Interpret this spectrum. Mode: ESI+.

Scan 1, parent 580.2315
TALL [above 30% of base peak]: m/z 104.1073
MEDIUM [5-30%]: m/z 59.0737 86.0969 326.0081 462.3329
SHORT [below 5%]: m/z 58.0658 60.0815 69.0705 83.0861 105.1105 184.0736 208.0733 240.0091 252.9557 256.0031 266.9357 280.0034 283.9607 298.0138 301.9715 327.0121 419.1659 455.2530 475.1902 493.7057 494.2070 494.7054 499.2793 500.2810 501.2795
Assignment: Low-mass fragments fit 104.1073 C5H14NO+, 86.0969 C5H12N+. No formula scored well. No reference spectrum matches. Elutes at 22.2 min.

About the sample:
Species: Bathymodiolus azoricus
Instrument: Q Exactive
Preparation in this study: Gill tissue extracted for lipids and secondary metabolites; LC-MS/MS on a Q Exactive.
Material: gill tissue
Title: Bathymodiolus comp
Keywords: metabolomics
